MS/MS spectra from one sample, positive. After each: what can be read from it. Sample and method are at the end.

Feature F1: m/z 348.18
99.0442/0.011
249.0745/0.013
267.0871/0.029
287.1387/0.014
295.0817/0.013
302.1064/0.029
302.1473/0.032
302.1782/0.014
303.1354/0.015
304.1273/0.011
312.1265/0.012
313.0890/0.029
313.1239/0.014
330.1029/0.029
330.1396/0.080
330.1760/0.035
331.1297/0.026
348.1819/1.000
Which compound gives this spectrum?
Small ions: 99.0442 C5H7O2+. RT = 2.7 min

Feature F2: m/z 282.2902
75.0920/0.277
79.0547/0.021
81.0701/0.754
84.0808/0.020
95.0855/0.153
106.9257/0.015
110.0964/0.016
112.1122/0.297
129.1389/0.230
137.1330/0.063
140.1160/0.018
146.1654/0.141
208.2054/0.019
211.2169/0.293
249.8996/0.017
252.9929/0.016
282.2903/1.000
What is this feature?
Small ions: 146.1654 C7H20N3+, 137.1330 C10H17+, 129.1389 C7H17N2+, 112.1122 C7H14N+, 95.0855 C7H11+, 81.0701 C6H9+, 75.0920 C3H11N2+. RT = 9.2 min

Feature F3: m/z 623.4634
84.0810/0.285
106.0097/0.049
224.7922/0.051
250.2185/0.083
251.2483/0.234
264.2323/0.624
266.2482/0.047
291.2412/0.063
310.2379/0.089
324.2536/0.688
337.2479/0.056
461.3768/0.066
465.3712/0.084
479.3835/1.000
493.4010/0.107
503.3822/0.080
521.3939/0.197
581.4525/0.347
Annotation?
Small ions: 84.0810 C5H10N+. Possible markers: 84.0810 (lysine or pipecolate immonium). RT = 11.1 min

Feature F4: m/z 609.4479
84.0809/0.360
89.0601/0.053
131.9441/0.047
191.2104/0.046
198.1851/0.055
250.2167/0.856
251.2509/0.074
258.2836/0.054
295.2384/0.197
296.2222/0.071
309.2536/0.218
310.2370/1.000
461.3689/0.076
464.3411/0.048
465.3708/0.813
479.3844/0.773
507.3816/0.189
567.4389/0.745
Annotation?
Small ions: 89.0601 C4H9O2+, 84.0809 C5H10N+. Possible markers: 84.0809 (lysine or pipecolate immonium). RT = 10.8 min

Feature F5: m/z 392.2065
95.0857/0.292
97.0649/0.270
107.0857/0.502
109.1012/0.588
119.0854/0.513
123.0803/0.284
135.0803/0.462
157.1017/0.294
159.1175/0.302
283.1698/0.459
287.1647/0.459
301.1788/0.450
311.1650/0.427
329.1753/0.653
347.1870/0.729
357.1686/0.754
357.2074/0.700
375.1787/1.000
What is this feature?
Small ions: 159.1175 C12H15+, 135.0803 C9H11O+, 123.0803 C8H11O+, 119.0854 C9H11+, 109.1012 C8H13+, 107.0857 C8H11+, 97.0649 C6H9O+, 95.0857 C7H11+. RT = 7.6 min

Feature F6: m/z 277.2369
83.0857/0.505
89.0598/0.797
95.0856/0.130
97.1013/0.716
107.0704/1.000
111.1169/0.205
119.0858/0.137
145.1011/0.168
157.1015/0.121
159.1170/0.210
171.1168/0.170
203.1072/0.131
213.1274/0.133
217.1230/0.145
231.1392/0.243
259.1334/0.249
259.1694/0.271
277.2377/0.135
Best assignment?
Small ions: 107.0704 C4H11O3+, 89.0598 C4H9O2+. Possible markers: 89.0598 (polyethylene glycol unit). RT = 8.0 min

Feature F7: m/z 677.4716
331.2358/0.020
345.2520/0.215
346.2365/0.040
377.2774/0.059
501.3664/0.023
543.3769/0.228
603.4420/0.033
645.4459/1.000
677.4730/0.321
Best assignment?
No confident match or formula. RT = 11.1 min

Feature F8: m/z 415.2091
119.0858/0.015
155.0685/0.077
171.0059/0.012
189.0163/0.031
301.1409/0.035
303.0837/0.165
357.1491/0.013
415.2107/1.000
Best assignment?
Small ions: 119.0858 C9H11+. RT = 10.6 min

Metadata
Source given for the study: environmental samples
MS platform: Q Exactive
Material: seawater dissolved organic matter
Method: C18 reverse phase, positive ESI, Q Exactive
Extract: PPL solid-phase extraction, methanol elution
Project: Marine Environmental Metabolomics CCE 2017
